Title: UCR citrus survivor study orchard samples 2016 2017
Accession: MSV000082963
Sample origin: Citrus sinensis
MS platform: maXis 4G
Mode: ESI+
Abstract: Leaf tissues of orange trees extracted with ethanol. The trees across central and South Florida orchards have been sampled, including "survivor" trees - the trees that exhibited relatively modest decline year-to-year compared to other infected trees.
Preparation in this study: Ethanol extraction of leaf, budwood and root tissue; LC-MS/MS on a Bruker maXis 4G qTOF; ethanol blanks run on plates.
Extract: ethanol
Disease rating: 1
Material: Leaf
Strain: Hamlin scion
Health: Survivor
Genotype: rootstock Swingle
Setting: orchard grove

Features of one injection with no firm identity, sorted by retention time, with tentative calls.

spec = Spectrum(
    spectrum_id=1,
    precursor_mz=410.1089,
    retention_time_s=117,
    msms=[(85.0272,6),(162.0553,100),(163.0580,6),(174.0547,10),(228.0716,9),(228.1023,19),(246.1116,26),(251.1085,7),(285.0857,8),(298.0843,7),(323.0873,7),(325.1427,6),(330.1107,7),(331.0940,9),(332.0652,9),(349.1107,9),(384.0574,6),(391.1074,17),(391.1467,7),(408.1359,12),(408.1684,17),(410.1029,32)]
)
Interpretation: Ion C18H20NO10+, likely [M+H]+ of C18H19NO10; structure open. This scan alone may not settle the call.
Peak formulas, by exact mass: m/z 85.0272 C4H5O2+; m/z 162.0553 C9H8NO2+; m/z 174.0547 C10H8NO2+; m/z 228.0716 C6H14NO8+ (loss of C12H6O2); m/z 228.1023 C14H14NO2+ (loss of C4H6O8); m/z 246.1116 C14H16NO3+ (loss of C4H4O7); m/z 251.1085 C17H15O2+ (loss of CH5NO8); m/z 410.1029 C18H20NO10+ precursor

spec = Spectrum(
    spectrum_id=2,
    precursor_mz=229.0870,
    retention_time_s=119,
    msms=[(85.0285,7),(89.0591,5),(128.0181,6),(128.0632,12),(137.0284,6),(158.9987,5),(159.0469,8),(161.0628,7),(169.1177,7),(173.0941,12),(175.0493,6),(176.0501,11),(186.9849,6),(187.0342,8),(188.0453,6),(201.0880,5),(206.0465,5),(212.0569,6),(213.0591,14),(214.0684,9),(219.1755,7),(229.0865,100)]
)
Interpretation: Best ion formula, uncertain: C14H13O3+.

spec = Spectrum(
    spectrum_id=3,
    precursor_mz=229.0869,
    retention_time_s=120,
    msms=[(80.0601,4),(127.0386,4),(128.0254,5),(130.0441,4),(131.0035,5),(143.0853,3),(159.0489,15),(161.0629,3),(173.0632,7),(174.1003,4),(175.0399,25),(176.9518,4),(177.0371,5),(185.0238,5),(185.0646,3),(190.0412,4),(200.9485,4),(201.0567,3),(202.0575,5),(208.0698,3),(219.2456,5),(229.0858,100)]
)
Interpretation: Composition C14H13O3+; not identified further. This scan alone may not settle the call.

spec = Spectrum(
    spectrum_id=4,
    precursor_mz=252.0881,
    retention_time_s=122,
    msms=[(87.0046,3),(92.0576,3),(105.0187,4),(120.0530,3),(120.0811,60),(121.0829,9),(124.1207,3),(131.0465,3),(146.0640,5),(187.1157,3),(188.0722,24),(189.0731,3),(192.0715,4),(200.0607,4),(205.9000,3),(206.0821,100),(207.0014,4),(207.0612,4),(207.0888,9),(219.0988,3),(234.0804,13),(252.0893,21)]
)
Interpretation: Ion C12H14NO5+, likely [M+H]+ of C12H13NO5; structure open. This scan alone may not settle the call.
Chance of each structure for C12H13NO5 [M+H]+: n-carboxyacetyl-d-phenylalanine, O=C(O)CC(=O)NC(Cc1ccccc1)C(=O)O 0.30; 2-[(2-methoxy-2-oxoacetyl)amino]-3-phenylpropanoic acid, COC(=O)C(=O)NC(Cc1ccccc1)C(=O)O (in silico) 0.03; not listed 0.67
Peak formulas, by exact mass: m/z 120.0811 C8H10N+ (loss of C4H4O5); m/z 206.0821 C11H12NO3+ (loss of CH2O2)

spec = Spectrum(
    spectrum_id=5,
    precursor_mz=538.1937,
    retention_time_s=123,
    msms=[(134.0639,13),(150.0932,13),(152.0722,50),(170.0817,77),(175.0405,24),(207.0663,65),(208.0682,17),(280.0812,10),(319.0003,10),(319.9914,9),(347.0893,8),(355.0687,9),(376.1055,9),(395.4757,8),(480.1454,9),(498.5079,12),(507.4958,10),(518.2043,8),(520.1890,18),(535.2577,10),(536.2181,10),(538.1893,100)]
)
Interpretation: Composition C25H32NO12+; not identified further. This scan alone may not settle the call.

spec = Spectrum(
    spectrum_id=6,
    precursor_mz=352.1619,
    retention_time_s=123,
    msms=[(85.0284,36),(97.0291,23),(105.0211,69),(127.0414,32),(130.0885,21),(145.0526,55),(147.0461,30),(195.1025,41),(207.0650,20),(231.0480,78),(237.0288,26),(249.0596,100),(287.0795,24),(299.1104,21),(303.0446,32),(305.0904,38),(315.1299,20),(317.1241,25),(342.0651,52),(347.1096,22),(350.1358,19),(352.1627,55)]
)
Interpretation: Composition C14H26NO9+; not identified further. This scan alone may not settle the call.

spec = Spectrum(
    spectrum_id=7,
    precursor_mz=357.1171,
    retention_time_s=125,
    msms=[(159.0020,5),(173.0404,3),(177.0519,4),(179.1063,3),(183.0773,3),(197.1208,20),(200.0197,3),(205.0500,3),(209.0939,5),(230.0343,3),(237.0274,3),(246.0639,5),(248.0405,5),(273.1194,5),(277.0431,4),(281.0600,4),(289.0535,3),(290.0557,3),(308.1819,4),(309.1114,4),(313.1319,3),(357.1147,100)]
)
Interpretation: Best ion formula, uncertain: C16H21O9+. This scan alone may not settle the call.

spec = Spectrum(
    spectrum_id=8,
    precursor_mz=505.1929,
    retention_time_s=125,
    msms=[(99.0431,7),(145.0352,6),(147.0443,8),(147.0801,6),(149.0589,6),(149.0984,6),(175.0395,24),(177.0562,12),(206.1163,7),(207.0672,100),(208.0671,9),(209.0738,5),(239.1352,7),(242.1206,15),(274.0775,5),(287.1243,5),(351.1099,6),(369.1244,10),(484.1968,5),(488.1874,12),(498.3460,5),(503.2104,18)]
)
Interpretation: Composition C22H33O13+; not identified further. This scan alone may not settle the call.

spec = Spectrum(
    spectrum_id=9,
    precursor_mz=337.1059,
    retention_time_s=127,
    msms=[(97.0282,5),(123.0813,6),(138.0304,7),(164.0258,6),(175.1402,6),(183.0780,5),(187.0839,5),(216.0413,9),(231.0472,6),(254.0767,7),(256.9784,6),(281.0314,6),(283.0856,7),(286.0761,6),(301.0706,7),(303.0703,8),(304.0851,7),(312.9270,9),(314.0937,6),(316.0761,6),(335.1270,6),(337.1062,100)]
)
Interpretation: Best ion formula, uncertain: C18H18NaO5+. Another ion of the same compound would help confirm this.

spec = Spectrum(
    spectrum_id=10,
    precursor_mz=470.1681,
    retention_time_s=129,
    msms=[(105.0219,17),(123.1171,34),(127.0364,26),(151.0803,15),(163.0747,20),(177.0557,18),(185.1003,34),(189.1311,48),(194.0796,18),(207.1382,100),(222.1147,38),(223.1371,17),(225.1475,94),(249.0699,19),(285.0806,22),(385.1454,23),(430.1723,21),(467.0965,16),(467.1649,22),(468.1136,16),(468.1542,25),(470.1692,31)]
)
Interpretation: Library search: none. No formula scored well. Low-mass fragments fit 123.1171 C9H15+.

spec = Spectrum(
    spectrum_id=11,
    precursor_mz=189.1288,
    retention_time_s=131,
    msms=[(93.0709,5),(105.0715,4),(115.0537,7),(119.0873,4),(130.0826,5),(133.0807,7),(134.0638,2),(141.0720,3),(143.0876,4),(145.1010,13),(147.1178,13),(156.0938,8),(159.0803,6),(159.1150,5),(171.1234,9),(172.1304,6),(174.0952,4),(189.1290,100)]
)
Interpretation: Composition C13H17O+; not identified further. This scan alone may not settle the call.

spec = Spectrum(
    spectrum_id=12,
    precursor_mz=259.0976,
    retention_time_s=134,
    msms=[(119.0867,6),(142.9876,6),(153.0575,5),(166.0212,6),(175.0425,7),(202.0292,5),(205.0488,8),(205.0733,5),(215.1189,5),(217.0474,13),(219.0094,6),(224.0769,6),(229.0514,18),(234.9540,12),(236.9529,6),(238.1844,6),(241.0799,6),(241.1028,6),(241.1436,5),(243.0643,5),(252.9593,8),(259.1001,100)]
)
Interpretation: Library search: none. No formula scored well.

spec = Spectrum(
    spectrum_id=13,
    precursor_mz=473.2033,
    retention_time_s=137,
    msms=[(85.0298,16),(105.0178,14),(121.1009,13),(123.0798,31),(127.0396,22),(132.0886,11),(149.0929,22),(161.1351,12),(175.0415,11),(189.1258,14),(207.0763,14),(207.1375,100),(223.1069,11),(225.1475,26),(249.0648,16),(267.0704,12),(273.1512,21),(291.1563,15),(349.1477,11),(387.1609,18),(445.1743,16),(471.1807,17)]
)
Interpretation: Best ion formula, uncertain: C22H33O11+.
Peak formulas, by exact mass: m/z 105.0178 C3H5O4+; m/z 121.1009 C9H13+; m/z 123.0798 C8H11O+; m/z 127.0396 C6H7O3+; m/z 189.1258 C13H17O+; m/z 207.1375 C13H19O2+; m/z 225.1475 C13H21O3+; m/z 267.0704 C9H15O9+; m/z 291.1563 C17H23O4+ (loss of C5H10O7); m/z 349.1477 C15H25O9+ (loss of C7H8O2); m/z 387.1609 C18H27O9+ (loss of C4H6O2)

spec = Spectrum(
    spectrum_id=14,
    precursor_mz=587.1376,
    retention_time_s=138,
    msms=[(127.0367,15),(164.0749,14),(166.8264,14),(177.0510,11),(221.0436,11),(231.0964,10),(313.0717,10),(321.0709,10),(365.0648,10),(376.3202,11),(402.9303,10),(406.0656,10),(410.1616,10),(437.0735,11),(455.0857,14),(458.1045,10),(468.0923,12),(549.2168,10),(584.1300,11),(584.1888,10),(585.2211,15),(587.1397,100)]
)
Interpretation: Best ion formula, uncertain: C26H28NaO14+.
Chance of each structure for C26H28O14 [M+Na]+: Kaenpferol 3-xyloside 7-rhamnoside, CC1OC(Oc2cc(O)c3c(=O)c(OC4OCC(O)C(O)C4O)c(-c4ccc(O)cc4)oc3c2)C(O)C(O)C1O 0.11; O=c1cc(-c2ccc(O)cc2)oc2c(C3OC(CO)C(O)C(O)C3OC3OC(CO)C(O)C3O)c(O)cc(O)c12 0.06; not listed 0.83
Peak formulas, by exact mass: m/z 127.0367 C4H8NaO3+; m/z 177.0510 C8H10NaO3+; m/z 437.0735 C19H17O12+ (loss of C7H11NaO2); m/z 587.1397 C26H28NaO14+ precursor

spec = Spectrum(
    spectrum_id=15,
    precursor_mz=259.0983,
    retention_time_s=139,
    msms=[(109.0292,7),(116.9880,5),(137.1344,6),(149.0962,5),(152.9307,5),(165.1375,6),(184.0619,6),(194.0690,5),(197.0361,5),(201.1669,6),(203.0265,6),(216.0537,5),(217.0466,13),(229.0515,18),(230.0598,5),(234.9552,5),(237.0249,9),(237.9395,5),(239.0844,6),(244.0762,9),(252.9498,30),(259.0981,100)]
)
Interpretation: Composition C15H15O4+; not identified further. This scan alone may not settle the call.

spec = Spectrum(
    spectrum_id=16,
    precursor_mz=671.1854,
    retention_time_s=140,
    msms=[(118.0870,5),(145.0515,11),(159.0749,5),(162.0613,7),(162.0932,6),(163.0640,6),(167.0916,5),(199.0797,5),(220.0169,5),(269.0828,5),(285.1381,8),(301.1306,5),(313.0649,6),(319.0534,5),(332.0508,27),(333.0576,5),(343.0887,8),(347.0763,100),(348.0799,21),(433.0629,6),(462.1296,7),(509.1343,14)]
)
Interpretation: [M+H]+ of C29H34O18; a weak lead is COc1cc(-c2oc3cc(O)c(OC)c(O)c3c(=O)c2OC2OC(CO)C(O)C(O)C2OC2OC(CO)C(O)C(O)C2O)ccc1O or something close to it.
Peak formulas, by exact mass: m/z 167.0916 C6H15O5+; m/z 199.0797 C6H15O7+; m/z 269.0828 C16H13O4+; m/z 333.0576 C16H13O8+; m/z 343.0887 C11H19O12+; m/z 347.0763 C17H15O8+; m/z 433.0629 C16H17O14+

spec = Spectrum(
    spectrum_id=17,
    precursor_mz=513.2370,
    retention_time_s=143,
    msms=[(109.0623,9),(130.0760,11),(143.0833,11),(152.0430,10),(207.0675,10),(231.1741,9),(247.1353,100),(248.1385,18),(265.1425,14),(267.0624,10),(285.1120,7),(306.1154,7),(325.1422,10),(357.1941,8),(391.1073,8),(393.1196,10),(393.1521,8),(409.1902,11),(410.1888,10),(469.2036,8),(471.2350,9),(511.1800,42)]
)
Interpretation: Composition C25H37O11+; not identified further. This scan alone may not settle the call.

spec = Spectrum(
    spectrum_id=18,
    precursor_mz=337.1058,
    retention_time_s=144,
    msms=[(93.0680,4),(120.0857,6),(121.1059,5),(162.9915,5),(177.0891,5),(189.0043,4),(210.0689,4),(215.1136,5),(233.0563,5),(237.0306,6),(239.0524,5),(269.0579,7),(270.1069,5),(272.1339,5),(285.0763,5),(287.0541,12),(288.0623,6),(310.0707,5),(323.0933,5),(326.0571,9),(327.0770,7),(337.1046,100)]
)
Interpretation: Best ion formula, uncertain: C18H18NaO5+. Another ion of the same compound would help confirm this.

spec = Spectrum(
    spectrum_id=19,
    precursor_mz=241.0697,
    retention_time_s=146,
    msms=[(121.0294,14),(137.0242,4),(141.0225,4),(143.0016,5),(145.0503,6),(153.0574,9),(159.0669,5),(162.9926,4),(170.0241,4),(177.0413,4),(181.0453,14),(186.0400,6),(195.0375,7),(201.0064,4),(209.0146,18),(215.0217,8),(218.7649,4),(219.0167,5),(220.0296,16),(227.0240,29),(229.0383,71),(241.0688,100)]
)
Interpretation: Composition C9H14NaO6+; not identified further. This scan alone may not settle the call. Much of the strong signal is not assigned to this ion.

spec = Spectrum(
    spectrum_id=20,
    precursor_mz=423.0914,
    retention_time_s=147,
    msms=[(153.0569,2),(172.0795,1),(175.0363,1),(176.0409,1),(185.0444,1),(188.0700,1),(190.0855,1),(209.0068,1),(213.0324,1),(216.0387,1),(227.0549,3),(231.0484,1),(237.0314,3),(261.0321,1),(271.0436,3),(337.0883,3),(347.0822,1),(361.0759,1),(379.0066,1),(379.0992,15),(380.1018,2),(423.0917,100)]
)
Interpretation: Best ion formula, uncertain: C17H20NaO11+. This scan alone may not settle the call.
Peak formulas, by exact mass: m/z 175.0363 C8H8NaO3+; m/z 185.0444 C8H9O5+; m/z 227.0549 C10H11O6+ (loss of C7H9NaO5); m/z 337.0883 C14H18NaO8+ (loss of C3H2O3); m/z 379.0992 C16H20NaO9+ (loss of CO2); m/z 423.0917 C17H20NaO11+ precursor

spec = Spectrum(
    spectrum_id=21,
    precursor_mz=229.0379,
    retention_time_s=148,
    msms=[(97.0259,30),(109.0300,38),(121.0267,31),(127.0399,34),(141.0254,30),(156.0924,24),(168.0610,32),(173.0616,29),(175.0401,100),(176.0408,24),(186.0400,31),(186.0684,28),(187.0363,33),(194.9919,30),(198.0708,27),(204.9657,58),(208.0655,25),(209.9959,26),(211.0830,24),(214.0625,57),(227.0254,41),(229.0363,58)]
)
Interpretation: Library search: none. No formula scored well.

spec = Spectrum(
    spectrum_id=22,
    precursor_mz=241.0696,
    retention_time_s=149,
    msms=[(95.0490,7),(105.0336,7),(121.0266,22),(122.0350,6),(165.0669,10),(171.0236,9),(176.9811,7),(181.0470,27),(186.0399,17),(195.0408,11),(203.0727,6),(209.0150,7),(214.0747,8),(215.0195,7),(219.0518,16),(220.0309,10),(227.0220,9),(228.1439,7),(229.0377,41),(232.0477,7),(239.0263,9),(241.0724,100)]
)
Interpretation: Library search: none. No formula scored well. Neutral losses: C2H4O2 to 181.0470.
